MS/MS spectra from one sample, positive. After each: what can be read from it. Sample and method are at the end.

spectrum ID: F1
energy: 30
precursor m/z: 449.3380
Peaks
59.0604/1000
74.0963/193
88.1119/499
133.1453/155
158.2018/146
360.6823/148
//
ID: Small ions: 88.1119 C5H14N+, 74.0963 C4H12N+, 59.0604 C2H7N2+. Formula candidates: C26H45N2O4+ 0.21. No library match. The spectrum may be mixed. RT 18.1 min.

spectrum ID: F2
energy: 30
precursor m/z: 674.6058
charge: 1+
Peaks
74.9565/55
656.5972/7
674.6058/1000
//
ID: Composition C41H81NNaO4+; not identified further. Another ion of the same compound would help confirm this. RT 18.1 min.

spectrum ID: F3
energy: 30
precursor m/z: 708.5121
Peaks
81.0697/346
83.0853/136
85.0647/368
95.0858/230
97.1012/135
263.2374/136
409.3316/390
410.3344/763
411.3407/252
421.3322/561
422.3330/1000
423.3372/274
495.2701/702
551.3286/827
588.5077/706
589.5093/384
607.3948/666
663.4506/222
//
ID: Small ions: 97.1012 C7H13+, 95.0858 C7H11+, 85.0647 C5H9O+, 83.0853 C6H11+, 81.0697 C6H9+. No confident formula. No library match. RT 18.1 min.

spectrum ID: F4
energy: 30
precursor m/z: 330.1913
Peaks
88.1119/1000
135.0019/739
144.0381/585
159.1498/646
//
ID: Tentative composition C16H28NO6+. This scan alone may not settle the call. Much of the strong signal is not assigned to this ion. The spectrum may be mixed. RT 18.1 min.

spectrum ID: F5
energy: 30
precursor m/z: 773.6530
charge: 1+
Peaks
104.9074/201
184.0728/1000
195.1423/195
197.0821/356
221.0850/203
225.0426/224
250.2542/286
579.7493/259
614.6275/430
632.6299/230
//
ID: Tentative composition C44H90N2O6P+. The spectrum may be mixed. RT 18.1 min.

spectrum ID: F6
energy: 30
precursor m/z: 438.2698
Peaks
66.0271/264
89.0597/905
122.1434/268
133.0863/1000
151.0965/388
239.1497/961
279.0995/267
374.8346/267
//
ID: Tentative composition C20H40NO9+. Another ion of the same compound would help confirm this. Confidence 0.69. The spectrum may be mixed. RT 18.1 min.
Assigned peaks: 89.0597: C4H9O2+ | 133.0863: C6H13O3+ | 151.0965: C6H15O4+

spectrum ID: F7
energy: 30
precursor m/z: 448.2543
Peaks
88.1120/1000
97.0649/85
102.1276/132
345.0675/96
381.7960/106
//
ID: Small ions: 102.1276 C6H16N+, 97.0649 C6H9O+, 88.1120 C5H14N+. No confident formula. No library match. The spectrum may be mixed. RT 18.1 min.

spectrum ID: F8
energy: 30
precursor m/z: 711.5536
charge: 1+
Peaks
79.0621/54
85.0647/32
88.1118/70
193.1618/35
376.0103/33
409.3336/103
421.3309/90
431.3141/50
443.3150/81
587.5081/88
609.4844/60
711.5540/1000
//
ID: Tentative composition C43H76NaO6+. Another ion of the same compound would help confirm this. RT 18.1 min.

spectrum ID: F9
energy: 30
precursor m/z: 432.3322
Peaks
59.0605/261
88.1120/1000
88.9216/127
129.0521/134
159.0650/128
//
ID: Composition C23H46NO6+; not identified further. This scan alone may not settle the call. Confidence 0.96. The spectrum may be mixed. RT 18.1 min.
Assigned peaks: 159.0650: C7H11O4+

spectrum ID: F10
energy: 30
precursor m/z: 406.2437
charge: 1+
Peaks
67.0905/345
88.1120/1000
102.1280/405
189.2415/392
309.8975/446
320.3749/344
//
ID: Tentative composition C19H36NO8+. This scan alone may not settle the call. Much of the strong signal is not assigned to this ion. RT 18.1 min.

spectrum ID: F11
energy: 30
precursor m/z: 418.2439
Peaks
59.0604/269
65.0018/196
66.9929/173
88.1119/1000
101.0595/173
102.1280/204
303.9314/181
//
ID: Small ions: 102.1280 C6H16N+, 101.0595 C5H9O2+, 88.1119 C5H14N+, 59.0604 C2H7N2+. No confident formula. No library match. The spectrum may be mixed. RT 18.1 min.

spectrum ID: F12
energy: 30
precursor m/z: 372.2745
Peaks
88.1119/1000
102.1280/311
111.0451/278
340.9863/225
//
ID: Tentative composition C20H38NO5+. Confidence 0.59. The spectrum may be mixed. RT 18.1 min.
Assigned peaks: 88.1119: C5H14N+ | 102.1280: C6H16N+

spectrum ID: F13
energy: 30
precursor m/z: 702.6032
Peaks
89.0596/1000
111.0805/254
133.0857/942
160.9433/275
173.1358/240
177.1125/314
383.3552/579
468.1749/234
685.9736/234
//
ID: Tentative composition C44H80NO5+. Likely class: Glycerolipids. Confidence 0.80. The spectrum may be mixed. RT 18.1 min.
Assigned peaks: 111.0805: C7H11O+ | 383.3552: C27H45N+•

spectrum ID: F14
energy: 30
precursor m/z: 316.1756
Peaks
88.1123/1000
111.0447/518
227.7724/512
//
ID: Tentative composition C15H26NO6+. Another ion of the same compound would help confirm this. Confidence 0.63. The spectrum may be mixed. RT 18.1 min.
Assigned peaks: 88.1123: C5H14N+ | 111.0447: C6H7O2+

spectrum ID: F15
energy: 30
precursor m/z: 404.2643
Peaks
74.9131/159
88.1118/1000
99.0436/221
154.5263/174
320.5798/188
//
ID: Tentative composition C20H38NO7+. This scan alone may not settle the call. Confidence 0.83. RT 18.1 min.
Assigned peaks: 88.1118: C5H14N+ | 99.0436: C5H7O2+

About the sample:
Source: Caenorhabditis elegans
Instrument: Thermo Orbitrap ID-X Tribrid
Sample metadata: method: positive mode lipidomics, C18; time: day 1 adult; material: whole worms (day 1 adults); medium: NGM plates with OP50, 51 mM NaCl; genotype: osm-8(dr170) ptr-23(dr180) double mutant; sample source: C.Elegans tissue
Title: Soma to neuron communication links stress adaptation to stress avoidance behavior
